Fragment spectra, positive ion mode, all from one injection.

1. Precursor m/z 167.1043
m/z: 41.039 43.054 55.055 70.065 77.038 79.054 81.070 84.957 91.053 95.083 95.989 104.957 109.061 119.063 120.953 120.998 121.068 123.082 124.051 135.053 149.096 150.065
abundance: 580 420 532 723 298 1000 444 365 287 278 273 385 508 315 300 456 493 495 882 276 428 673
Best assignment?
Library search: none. No confident formula. Fragments with one fitting formula: 79.054 C6H7+, 77.038 C6H5+, 55.055 C4H7+, 43.054 C3H7+, 41.039 C3H5+.

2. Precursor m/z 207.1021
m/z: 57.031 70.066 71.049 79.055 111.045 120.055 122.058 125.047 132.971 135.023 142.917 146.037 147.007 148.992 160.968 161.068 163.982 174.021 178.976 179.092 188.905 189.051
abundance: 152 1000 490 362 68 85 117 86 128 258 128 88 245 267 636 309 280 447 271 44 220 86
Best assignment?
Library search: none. No confident formula. Fragments with one fitting formula: 111.045 C6H7O2+, 79.055 C6H7+, 70.066 C4H8N+. Commonly read as 70.066 (proline immonium), though other structures fit.

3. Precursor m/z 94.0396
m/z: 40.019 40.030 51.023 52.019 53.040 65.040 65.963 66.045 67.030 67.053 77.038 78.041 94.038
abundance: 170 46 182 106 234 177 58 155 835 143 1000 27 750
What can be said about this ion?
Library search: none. No confident formula. Precursor loses HCN to 67.030, CO to 66.045. Fragments with one fitting formula: 77.038 C6H5+, 67.030 C3H3N2+, 52.019 C3H2N+, 51.023 C4H3+, 40.019 C2H2N+.

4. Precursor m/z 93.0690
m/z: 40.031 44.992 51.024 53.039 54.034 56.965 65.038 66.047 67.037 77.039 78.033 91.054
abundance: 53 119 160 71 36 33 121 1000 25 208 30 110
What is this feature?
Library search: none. Candidate ion formulas, none certain: C7H9+ (73% of fragment height). If C7H9+: main product ions: 77.039 C6H5+, 65.038 C5H5+, 53.039 C4H5+, 51.024 C4H3+. Precursor loses C2H4 to 65.038.

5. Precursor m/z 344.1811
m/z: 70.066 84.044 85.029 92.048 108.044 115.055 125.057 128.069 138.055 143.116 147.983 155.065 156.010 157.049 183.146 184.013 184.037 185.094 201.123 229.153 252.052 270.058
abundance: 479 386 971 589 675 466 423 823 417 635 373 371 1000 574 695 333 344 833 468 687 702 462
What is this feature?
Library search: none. No confident formula. Fragments with one fitting formula: 115.055 C9H7+, 85.029 C4H5O2+, 84.044 C4H6NO+, 70.066 C4H8N+. Commonly read as 84.044 (glutamate or glutamine fragment), 70.066 (proline immonium), though other structures fit.

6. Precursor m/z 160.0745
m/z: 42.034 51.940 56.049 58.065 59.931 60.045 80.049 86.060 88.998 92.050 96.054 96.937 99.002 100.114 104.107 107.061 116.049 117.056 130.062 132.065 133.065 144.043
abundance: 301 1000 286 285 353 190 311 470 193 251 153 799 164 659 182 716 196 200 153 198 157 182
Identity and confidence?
Ion formula probably C10H10NO+. The call may need more than this one scan.

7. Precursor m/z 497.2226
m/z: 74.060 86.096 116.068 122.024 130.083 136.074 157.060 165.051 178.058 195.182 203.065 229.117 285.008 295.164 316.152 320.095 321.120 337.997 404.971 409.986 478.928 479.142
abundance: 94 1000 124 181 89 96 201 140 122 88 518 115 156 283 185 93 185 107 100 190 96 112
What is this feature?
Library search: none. No confident formula. Fragments with one fitting formula: 86.096 C5H12N+, 74.060 C3H8NO+. Commonly read as 86.096 (leucine or isoleucine immonium), though other structures fit.

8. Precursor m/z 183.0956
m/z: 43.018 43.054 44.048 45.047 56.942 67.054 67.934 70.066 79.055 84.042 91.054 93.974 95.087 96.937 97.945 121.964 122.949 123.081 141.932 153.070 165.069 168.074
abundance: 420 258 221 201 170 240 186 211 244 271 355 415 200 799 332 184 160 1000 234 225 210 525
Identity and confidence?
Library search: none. No confident formula. Fragments with one fitting formula: 91.054 C7H7+, 79.055 C6H7+, 70.066 C4H8N+, 67.054 C5H7+, 43.054 C3H7+. Commonly read as 91.054 (benzyl or tropylium), 70.066 (proline immonium), though other structures fit.

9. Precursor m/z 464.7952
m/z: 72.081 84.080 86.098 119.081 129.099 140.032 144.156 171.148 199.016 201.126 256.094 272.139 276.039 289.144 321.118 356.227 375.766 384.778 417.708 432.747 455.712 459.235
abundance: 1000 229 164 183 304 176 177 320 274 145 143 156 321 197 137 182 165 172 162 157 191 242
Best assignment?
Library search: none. No confident formula. Fragments with one fitting formula: 119.081 C4H11N2O2+, 84.080 C5H10N+, 72.081 C4H10N+. Commonly read as 84.080 (lysine or pipecolate immonium), though other structures fit.

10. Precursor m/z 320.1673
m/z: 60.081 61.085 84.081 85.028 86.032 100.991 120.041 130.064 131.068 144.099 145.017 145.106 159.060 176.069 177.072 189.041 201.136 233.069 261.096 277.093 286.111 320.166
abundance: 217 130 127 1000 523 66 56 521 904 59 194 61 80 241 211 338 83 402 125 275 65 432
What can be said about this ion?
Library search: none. No confident formula. Fragments with one fitting formula: 85.028 C4H5O2+, 84.081 C5H10N+, 60.081 C3H10N+. Commonly read as 85.028 (the acylcarnitine marker), though other structures fit.

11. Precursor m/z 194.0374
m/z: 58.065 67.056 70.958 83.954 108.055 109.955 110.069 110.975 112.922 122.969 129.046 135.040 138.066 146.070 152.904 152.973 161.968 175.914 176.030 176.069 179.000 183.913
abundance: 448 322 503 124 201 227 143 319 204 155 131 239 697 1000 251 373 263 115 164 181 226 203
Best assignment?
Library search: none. No confident formula.

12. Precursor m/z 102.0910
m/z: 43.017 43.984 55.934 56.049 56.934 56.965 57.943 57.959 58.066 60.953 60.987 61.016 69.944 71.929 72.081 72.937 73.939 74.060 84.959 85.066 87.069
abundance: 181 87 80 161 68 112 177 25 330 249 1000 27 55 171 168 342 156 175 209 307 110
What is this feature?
Ion formula probably C5H12NO+. Some main peaks are unassigned, so the spectrum may be mixed.

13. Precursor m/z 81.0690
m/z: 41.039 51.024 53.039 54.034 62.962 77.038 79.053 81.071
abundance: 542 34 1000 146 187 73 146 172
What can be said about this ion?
Possibly a dimer of the ion at 41.039. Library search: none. No confident formula. Fragments with one fitting formula: 53.039 C4H5+, 41.039 C3H5+.

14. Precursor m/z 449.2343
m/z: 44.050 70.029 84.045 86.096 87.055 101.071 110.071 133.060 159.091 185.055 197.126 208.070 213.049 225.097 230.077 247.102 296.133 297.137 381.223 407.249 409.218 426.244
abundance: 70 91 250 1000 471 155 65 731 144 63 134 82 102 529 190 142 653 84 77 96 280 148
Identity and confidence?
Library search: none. No confident formula. Fragments with one fitting formula: 159.091 C10H11N2+, 101.071 C4H9N2O+, 87.055 C3H7N2O+, 86.096 C5H12N+, 84.045 C4H6NO+, 70.029 C3H4NO+, 44.050 C2H6N+. Commonly read as 86.096 (leucine or isoleucine immonium), 84.045 (glutamate or glutamine fragment), though other structures fit.

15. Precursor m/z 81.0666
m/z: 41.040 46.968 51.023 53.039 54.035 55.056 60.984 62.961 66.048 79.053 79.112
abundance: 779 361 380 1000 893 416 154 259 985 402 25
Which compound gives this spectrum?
Possibly a dimer of the ion at 41.040. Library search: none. No confident formula.

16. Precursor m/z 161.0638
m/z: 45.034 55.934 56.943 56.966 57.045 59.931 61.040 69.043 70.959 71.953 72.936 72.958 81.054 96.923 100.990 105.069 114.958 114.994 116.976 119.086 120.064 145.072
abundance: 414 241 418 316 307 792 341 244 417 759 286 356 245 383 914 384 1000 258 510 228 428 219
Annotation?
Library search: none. No confident formula. Fragments with one fitting formula: 45.034 C2H5O+.

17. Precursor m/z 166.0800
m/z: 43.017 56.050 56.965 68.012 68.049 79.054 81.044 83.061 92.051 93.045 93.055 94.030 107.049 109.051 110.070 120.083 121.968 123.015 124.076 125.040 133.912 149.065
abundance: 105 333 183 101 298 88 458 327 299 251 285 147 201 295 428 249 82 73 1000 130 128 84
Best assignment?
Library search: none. No confident formula.

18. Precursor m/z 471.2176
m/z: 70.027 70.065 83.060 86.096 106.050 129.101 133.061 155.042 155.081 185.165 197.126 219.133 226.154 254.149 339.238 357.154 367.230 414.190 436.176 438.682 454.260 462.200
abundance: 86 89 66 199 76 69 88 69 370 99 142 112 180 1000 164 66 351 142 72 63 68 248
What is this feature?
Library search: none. No confident formula. Fragments with one fitting formula: 106.050 C3H8NO3+, 86.096 C5H12N+, 83.060 C4H7N2+, 70.065 C4H8N+. Commonly read as 86.096 (leucine or isoleucine immonium), though other structures fit.

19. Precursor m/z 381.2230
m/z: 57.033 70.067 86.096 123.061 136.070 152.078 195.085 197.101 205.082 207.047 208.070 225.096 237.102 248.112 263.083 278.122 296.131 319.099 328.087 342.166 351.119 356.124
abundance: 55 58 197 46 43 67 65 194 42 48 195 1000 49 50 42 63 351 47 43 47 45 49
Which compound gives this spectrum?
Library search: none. No confident formula. Fragments with one fitting formula: 86.096 C5H12N+, 57.033 C3H5O+. Commonly read as 86.096 (leucine or isoleucine immonium), though other structures fit.

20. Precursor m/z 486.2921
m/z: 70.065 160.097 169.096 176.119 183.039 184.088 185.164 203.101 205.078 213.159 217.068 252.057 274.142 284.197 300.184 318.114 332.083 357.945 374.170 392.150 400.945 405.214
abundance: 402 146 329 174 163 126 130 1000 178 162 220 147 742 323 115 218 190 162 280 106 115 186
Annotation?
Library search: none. No confident formula. Fragments with one fitting formula: 160.097 C7H14NO3+, 70.065 C4H8N+. Commonly read as 70.065 (proline immonium), though other structures fit.

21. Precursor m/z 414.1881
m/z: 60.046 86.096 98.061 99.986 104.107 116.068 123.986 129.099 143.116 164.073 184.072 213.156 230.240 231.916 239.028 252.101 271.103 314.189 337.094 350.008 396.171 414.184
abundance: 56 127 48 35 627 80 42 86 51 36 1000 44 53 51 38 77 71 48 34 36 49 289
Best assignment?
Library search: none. No confident formula. Fragments with one fitting formula: 104.107 C5H14NO+, 86.096 C5H12N+. Commonly read as 104.107 (choline), though other structures fit.

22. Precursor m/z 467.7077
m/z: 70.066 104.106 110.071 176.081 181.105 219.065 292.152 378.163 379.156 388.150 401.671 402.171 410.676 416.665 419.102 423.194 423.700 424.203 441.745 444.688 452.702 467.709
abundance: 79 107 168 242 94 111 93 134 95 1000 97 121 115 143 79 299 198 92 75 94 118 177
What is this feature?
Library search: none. No confident formula. Fragments with one fitting formula: 104.106 C5H14NO+, 70.066 C4H8N+.

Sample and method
Organism or sample type: Homo sapiens
Mass spectrometer: 6545 Q-TOF LC/MS
Dataset: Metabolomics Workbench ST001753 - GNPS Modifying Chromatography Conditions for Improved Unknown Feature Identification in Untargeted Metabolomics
Tags: GNPS
